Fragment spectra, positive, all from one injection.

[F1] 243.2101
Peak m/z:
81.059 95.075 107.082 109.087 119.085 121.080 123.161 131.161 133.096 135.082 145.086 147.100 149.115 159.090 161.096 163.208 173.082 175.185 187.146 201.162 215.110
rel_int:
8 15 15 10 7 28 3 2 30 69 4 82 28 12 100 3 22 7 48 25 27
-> The ion is C18H27+. A better scan would help confirm this. Much of the strong signal is not assigned to this ion. RT = 1699 s

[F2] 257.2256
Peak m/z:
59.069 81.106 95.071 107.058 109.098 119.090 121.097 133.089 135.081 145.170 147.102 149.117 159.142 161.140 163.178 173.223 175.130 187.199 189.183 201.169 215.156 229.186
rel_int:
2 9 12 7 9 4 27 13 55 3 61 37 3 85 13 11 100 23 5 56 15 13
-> The ion is C19H29+. A better scan would help confirm this. Much of the strong signal is not assigned to this ion. RT = 1702 s

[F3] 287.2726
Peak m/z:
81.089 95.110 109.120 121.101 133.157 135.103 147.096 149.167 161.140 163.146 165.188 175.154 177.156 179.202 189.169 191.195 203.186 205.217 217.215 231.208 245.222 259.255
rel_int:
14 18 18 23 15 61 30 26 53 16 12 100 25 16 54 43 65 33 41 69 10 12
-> The ion is C21H35+. A better scan would help confirm this. Much of the strong signal is not assigned to this ion. RT = 1703 s

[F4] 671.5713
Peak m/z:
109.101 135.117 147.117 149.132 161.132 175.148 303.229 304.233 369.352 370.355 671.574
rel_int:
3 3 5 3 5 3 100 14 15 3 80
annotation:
- - [C11H15+] - [C12H17+] - [C18H32NaO2+] - [C27H45+] - [precursor]
-> A weak lead: CE 18:2, C45H76O2, [M+Na]+. Confidence 0.57. RT = 1705 s

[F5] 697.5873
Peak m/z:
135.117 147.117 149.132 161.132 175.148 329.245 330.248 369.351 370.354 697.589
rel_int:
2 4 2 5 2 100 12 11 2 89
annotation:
- [C11H15+] - [C12H17+] - [C20H34NaO2+] - [C27H45+] - [precursor]
-> Ion C47H78NaO2+, likely [M+Na]+ of C47H78O2; structure open. Class: Steroids and steroid derivatives. Confidence 0.95. RT = 1708 s

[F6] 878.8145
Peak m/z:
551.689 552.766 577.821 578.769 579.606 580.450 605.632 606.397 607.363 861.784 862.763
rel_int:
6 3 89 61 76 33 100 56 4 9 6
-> Ion formula probably C55H108NO6+. RT = 1710 s

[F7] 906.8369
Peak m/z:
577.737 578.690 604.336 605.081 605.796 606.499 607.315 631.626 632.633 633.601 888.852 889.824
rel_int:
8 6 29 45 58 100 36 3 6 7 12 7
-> Ion formula probably C57H110NO6+. The selected precursor is its M+2 isotope peak. RT = 1713 s

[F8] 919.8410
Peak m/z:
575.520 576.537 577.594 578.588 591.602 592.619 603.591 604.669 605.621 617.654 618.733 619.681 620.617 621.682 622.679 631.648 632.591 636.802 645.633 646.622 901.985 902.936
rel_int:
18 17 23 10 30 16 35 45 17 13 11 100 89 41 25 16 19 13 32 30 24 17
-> Ion formula probably C57H111N2O6+. A better scan would help confirm this. RT = 1716 s

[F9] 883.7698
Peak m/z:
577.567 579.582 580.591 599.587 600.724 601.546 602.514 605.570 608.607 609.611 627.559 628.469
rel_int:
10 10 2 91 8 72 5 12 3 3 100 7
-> The ion is C55H104NaO6+. A better scan would help confirm this. RT = 1718 s

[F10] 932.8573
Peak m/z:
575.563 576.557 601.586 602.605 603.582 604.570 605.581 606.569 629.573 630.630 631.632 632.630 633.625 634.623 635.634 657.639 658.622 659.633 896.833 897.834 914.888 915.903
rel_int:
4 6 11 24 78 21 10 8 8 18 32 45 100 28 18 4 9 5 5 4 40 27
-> The ion is C59H114NO6+. A better scan would help confirm this. RT = 1719 s

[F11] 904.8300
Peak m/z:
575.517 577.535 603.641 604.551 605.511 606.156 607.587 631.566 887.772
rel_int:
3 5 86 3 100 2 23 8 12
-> Ion formula probably C57H110NO6+. A better scan would help confirm this. RT = 1721 s

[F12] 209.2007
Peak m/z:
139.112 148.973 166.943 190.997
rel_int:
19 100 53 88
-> The ion is C13H25N2+. A better scan would help confirm this. Much of the strong signal is not assigned to this ion. RT = 1727 s

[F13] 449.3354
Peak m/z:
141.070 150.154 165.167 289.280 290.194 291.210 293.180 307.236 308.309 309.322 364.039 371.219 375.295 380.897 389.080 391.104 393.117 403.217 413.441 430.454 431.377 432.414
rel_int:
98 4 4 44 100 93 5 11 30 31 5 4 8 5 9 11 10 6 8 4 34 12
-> Ion formula probably C26H45N2O4+. A better scan would help confirm this. Much of the strong signal is not assigned to this ion. RT = 1729 s

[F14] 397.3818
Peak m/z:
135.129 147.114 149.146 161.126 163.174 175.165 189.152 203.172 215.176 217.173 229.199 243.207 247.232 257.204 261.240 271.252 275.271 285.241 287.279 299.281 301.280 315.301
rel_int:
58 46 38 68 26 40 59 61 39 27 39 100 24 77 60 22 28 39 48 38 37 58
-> Ion formula probably C29H49+. A better scan would help confirm this. Much of the strong signal is not assigned to this ion. RT = 1731 s

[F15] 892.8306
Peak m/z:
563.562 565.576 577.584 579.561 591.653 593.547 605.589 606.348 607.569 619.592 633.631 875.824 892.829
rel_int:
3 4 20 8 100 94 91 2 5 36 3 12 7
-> Ion formula probably C56H110NO6+. RT = 1733 s

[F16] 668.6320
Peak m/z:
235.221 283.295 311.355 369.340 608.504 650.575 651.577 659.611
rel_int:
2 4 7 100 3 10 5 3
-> Ion formula probably C45H82NO2+. RT = 1741 s

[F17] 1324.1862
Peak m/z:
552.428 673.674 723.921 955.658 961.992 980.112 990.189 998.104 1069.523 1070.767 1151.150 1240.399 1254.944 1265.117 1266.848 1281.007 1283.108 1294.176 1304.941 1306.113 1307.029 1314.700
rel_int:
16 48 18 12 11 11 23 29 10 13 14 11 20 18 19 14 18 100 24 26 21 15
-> Ion formula probably C90H156NaO4+. This ion alone may not settle the call. RT = 1743 s

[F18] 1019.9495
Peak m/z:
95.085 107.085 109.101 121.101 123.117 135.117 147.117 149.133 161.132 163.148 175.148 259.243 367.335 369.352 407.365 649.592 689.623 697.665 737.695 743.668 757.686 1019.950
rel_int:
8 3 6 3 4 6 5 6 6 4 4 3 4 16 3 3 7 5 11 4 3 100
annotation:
[C7H11+] [C8H11+] [C8H13+] [C9H13+] [C9H15+] [C10H15+] [C11H15+] [C11H17+] [C12H17+] [C12H19+] [C13H19+] [C19H31+] [C27H43+] [C27H45+] - [C45H77O2+] [C48H81O2+] [C51H85+] [C54H89+] [C52H87O2+] [C53H89O2+] [precursor]
-> Ion C72H123O2+, likely [M+H]+ of C72H122O2; structure open. A better scan would help confirm this. Confidence 0.71. RT = 1745 s.
Structure candidates for C72H122O2 [M+H]+, most likely first: 0.25 CC(C)CCCC(C)C1CCC2C3CC=C4CC(CCCCCCCCC=CCCCCCCCC(=O)OC5CCC6(C)C(=CCC7C6CCC6(C)C(C(C)CCCC(C)C)CCC76)C5)CCC4(C)C3CCC12C; 0.75 other

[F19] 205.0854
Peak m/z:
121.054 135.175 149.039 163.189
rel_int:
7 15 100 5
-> Ion formula probably C12H13O3+. A better scan would help confirm this. RT = 1748 s

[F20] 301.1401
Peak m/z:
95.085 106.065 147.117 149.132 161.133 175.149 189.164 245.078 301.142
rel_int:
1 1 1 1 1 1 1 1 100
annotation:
[C7H11+] - [C11H15+ (loss of C5H7NaO4)] [C11H17+ (loss of C5H5NaO4)] [C12H17+ (loss of C4H5NaO4)] [C13H19+ (loss of C3H3NaO4)] [C14H21+ (loss of C2HNaO4)] [C12H14NaO4+ (loss of C4H8)] [precursor]
-> [M+Na]+ of C16H22O4; a weak lead is Dibutyl phthalate, CCCCOC(=O)c1ccccc1C(=O)OCCCC or something close to it. Confidence 0.56. RT = 1749 s.
Structure candidates for C16H22O4 [M+Na]+, most likely first: 0.30 Dibutyl phthalate, CCCCOC(=O)c1ccccc1C(=O)OCCCC; 0.05 Dibutyl terephthalate, CCCCOC(=O)c1ccc(C(=O)OCCCC)cc1; 0.03 Diisobutyl phthalate, CC(C)COC(=O)c1ccccc1C(=O)OCC(C)C; 0.62 other

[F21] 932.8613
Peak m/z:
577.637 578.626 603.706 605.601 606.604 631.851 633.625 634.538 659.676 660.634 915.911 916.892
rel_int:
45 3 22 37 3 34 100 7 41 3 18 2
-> Ion formula probably C59H114NO6+. RT = 1751 s

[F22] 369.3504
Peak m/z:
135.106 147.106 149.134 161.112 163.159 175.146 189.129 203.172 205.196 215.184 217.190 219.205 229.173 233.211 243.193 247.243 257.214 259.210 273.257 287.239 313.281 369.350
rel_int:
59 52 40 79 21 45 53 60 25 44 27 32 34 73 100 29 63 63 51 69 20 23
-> Ion formula probably C27H45+. A better scan would help confirm this. Much of the strong signal is not assigned to this ion. RT = 1754 s

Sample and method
Organism or sample type: Homo sapiens
Extract: modified Folch chloroform/methanol
Method: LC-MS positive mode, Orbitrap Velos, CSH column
Material: plasma
Dataset: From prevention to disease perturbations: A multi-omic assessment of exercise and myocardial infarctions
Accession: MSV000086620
